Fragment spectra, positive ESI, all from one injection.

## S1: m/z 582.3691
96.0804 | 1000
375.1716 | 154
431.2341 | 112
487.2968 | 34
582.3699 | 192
Small ions: 96.0804 C6H10N+. Ranked ion formulas (unconfirmed): C35H53NO4P+ 0.25. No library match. Retention time: 619 s.

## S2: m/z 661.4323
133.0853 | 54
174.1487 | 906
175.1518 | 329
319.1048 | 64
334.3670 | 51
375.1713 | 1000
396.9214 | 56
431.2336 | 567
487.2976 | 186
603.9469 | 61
Small ions: 174.1487 C9H20NO2+, 133.0853 C6H13O3+. No confident formula. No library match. Retention time: 625 s.

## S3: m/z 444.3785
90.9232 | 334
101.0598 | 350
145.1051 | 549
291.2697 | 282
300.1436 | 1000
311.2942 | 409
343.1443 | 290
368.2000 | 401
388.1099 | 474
Reads as siloxane background ion. A better scan would help confirm this. Retention time: 628 s.

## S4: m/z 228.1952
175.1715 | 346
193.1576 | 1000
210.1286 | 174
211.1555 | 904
The ion is C13H26NO2+. A better scan would help confirm this. Retention time: 629 s.

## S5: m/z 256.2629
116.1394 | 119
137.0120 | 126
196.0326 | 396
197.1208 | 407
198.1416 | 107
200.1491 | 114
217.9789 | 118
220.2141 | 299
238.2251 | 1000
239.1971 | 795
Ion formula probably C16H34NO+. A better scan would help confirm this. Much of the strong signal is not assigned to this ion. Retention time: 640 s.

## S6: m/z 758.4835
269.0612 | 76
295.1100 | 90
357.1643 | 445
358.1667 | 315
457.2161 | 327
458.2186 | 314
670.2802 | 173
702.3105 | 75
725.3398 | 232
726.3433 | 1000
Ion formula probably C44H64N5O6+. Another ion of the same compound would help confirm this. Retention time: 645 s.

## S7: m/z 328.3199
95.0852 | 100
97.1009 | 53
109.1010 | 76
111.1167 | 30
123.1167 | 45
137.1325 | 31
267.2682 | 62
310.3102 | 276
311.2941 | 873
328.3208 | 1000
Likely NAE 18:0, CCCCCCCCCCCCCCCCCC(=O)NCCO or a close isomer (C20H41NO2, [M+H]+). Retention time: 649 s.
Peaks: 95.0852: C7H11+; 97.1009: C7H13+; 109.1010: C8H13+; 123.1167: C9H15+; 267.2682: C18H35O+ (loss of C2H7NO); 310.3102: C20H40NO+ (loss of H2O); 311.2941: C20H39O2+ (loss of NH3); 328.3208: precursor
Possible structures for C20H41NO2 [M+H]+ (probability): NAE 18:0, CCCCCCCCCCCCCCCCCC(=O)NCCO (0.70); something else (0.30)

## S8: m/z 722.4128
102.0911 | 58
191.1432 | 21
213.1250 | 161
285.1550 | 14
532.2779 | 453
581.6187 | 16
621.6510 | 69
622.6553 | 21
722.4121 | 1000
Tentatively Antioxidant TH-1790, Cc1cc(C(C)(C)C)c(O)c(C)c1Cn1c(=O)n(Cc2c(C)cc(C(C)(C)C)c(O)c2C)c(=O)n(Cc2c(C)cc(C(C)(C)C)c(O)c2C)c1=O (C42H57N3O6, [M+Na]+). Likely class: Benzene and substituted derivatives. Retention time: 657 s.
Peaks: 102.0911: C5H12NO+; 191.1432: C13H19O+; 213.1250: C13H18NaO+; 532.2779: C29H39N3NaO5+; 722.4121: precursor
Possible structures for C42H57N3O6 [M+Na]+ (probability): Antioxidant TH-1790, Cc1cc(C(C)(C)C)c(O)c(C)c1Cn1c(=O)n(Cc2c(C)cc(C(C)(C)C)c(O)c2C)c(=O)n(Cc2c(C)cc(C(C)(C)C)c(O)c2C)c1=O (0.55); CCc1cc(Cn2c(=O)n(Cc3cc(CC)c(O)c(C(C)(C)C)c3)c(=O)n(Cc3cc(CC)c(O)c(C(C)(C)C)c3)c2=O)cc(C(C)(C)C)c1O (0.04); CC(C)c1cc(Cn2c(=O)n(Cc3cc(C(C)C)c(O)c(C(C)C)c3)c(=O)n(Cc3cc(C(C)C)c(O)c(C(C)C)c3)c2=O)cc(C(C)C)c1O (0.04); something else (0.37)

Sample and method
Source: Homo sapiens
Instrument: LTQ Velos ETD
Preparation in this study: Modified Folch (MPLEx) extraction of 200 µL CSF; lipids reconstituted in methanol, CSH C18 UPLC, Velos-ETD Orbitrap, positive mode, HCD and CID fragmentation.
Material: cerebrospinal fluid
Clinical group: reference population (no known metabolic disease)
Method: lipidomics LC-MS/MS positive mode
Project: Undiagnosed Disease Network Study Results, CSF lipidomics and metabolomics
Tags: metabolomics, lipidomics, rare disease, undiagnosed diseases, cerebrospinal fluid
